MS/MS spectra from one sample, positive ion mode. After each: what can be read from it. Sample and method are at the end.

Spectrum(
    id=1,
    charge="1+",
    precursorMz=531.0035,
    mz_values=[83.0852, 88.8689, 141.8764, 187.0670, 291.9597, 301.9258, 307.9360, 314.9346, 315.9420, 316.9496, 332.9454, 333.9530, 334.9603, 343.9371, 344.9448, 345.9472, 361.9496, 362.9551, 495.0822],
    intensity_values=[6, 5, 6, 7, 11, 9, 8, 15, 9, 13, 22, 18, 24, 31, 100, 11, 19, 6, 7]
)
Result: Reads as inorganic or metal-containing ion. (p = 0.80). RT 5.0 min.

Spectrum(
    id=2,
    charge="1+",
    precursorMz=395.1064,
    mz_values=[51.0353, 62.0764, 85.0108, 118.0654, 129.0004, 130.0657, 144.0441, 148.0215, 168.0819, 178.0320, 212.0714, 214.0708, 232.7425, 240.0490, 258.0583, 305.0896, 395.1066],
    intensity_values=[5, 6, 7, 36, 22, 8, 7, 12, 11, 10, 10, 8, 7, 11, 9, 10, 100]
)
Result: No confident formula. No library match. RT 5.0 min.

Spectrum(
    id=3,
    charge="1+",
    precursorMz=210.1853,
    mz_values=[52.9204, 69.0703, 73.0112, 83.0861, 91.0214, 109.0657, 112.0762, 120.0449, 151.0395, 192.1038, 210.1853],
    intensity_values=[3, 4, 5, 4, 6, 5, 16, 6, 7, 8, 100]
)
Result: Tentative composition C13H24NO+. RT 5.2 min.

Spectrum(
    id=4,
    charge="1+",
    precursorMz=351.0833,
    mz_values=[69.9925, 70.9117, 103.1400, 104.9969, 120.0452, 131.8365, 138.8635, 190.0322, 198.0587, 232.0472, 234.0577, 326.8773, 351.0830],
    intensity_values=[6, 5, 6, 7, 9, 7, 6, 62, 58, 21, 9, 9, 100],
    assignment=["C2NO2+", "", "", "", "C7H6NO+", "", "", "C10H8NOS+", "C9H12NO2S+", "C9H14NO2S2+", "C12H12NO2S+", "", "C16H19N2O3S2+ precursor"]
)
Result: Likely formula C16H18N2O3S2 ([M+H]+, ion C16H19N2O3S2+). (p = 0.74). RT 5.2 min.

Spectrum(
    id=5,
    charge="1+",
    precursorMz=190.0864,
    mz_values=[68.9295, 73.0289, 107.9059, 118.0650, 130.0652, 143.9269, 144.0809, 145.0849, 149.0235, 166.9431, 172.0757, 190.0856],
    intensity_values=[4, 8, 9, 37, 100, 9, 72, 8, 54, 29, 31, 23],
    assignment=["", "C3H5O2+", "", "C8H8N+ (loss of C3H4O2)", "C9H8N+ (loss of C2H4O2)", "", "C10H10N+ (loss of CH2O2)", "", "", "", "C11H10NO+ (loss of H2O)", "C11H12NO2+ precursor"]
)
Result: Likely formula C11H11NO2 ([M+H]+, ion C11H12NO2+). Class: Indoles and derivatives. (p = 0.87). RT 5.3 min.
Chance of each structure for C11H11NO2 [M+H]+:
  2-hydroxy-3-(1H-indol-3-yl)propanal, O=CC(O)Cc1c[nH]c2ccccc12 0.12
  2-hydroxy-3-(1H-indol-2-yl)propanal, O=CC(O)Cc1cc2ccccc2[nH]1 0.05
  none of these 0.83

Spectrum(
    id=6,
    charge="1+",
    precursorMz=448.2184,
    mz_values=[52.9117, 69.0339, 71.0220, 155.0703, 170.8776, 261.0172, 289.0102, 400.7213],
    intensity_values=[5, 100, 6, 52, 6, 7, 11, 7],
    assignment=["", "C4H5O+", "", "C8H11O3+", "", "", "", ""]
)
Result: Tentative composition C20H34NO10+. (p = 0.74). RT 5.5 min.

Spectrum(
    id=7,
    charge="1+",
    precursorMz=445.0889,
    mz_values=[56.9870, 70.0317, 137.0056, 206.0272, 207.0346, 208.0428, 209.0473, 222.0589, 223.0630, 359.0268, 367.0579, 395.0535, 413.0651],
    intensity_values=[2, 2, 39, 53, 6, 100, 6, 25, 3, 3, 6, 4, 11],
    assignment=["", "", "C7H5OS+", "C10H8NO2S+", "", "C10H10NO2S+", "", "C11H12NO2S+", "", "", "C19H15N2O2S2+ (loss of C2H6O3)", "", ""]
)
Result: Tentative composition C21H21N2O5S2+. (p = 0.84). RT 5.6 min.

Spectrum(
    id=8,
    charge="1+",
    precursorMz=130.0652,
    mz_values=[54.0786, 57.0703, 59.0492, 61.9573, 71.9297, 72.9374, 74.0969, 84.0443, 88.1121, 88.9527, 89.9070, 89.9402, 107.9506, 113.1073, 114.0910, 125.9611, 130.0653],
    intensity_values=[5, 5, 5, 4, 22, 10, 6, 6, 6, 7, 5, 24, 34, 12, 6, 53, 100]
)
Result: No confident formula. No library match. RT 5.6 min.

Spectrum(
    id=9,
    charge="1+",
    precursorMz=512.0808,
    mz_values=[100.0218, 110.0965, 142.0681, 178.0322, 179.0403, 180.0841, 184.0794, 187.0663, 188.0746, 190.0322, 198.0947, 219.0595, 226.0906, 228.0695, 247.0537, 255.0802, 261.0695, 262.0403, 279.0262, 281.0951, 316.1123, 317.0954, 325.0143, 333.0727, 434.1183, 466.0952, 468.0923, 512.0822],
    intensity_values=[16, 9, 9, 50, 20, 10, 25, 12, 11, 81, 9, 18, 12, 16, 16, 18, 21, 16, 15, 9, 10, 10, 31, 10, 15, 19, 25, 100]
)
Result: No confident formula. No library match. RT 5.7 min.

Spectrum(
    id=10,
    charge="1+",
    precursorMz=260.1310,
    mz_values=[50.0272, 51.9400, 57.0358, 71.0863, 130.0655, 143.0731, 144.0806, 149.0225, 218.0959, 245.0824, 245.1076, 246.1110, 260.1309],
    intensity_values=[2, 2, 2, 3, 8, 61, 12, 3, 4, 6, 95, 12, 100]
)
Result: No confident formula. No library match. RT 6.1 min.

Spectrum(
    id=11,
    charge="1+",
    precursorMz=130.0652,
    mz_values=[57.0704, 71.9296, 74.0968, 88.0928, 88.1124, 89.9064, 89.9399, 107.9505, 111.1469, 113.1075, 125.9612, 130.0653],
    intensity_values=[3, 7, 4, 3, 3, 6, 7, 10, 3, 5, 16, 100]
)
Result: Tentative composition C9H8N+. RT 6.1 min.

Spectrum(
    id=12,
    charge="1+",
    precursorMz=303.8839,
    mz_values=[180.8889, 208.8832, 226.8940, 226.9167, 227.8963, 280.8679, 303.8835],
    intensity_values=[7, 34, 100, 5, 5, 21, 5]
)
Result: Reads as inorganic or metal-containing ion. (p = 0.80). RT 6.5 min.

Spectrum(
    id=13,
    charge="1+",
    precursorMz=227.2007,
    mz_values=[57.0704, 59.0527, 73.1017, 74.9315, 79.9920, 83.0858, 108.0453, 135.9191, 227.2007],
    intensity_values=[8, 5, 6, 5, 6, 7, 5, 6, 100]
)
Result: Likely formula C14H26O2 ([M+H]+, ion C14H27O2+). RT 6.7 min.

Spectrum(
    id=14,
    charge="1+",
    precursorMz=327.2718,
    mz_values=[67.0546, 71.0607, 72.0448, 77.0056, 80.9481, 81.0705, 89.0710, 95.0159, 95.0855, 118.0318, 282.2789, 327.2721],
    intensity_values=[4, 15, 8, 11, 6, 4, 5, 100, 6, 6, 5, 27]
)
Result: No confident formula. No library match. RT 7.1 min.

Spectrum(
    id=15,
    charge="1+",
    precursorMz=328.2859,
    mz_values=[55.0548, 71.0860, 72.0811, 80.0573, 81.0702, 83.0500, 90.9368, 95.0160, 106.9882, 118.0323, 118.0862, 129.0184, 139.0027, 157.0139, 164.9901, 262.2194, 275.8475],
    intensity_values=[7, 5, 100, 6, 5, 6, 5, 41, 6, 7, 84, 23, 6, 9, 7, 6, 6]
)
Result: No confident formula. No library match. RT 7.2 min.

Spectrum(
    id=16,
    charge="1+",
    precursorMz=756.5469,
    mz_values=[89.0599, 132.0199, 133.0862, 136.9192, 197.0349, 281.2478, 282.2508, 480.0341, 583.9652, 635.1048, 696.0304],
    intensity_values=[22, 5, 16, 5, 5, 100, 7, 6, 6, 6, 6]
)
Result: No confident formula. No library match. RT 7.5 min.

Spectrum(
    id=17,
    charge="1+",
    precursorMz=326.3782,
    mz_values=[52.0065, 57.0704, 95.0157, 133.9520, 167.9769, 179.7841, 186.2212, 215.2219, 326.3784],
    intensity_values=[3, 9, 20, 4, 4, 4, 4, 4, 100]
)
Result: Tentative composition C22H48N+. RT 7.5 min.

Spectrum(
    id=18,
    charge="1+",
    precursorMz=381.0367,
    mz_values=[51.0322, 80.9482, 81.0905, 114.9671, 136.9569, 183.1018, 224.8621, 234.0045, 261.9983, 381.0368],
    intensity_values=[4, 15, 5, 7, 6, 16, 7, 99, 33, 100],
    assignment=["", "", "", "C4H3S2+", "", "", "", "C11H8NOS2+", "", "C19H13N2O3S2+ precursor"]
)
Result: Tentative composition C19H13N2O3S2+. (p = 0.67). RT 7.7 min.

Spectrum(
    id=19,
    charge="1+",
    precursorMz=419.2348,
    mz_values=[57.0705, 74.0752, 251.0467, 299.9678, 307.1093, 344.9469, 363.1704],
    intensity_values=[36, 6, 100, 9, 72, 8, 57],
    assignment=["C4H9+", "", "C12H12O4P+", "", "C16H20O4P+", "", ""]
)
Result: Tentatively CC(C)(C)c1ccc(OP(=O)(O)Oc2ccccc2C(C)(C)C)c(C(C)(C)C)c1 or a related isomer (C24H35O4P, [M+H]+). Class: Organic phosphoric acids and derivatives. (p = 0.51). RT 7.7 min.
Chance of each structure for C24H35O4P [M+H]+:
  CC(C)(C)c1ccc(OP(=O)(O)Oc2ccccc2C(C)(C)C)c(C(C)(C)C)c1 0.22
  CC(C)(C)c1ccc(OP(=O)(O)Oc2ccc(C(C)(C)C)cc2C(C)(C)C)cc1 (in silico) 0.05
  none of these 0.73

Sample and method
Acquired on: Q Exactive
Treatment: iron added
Run type: standard
Title: Cheese culture extracts 20190516
MassIVE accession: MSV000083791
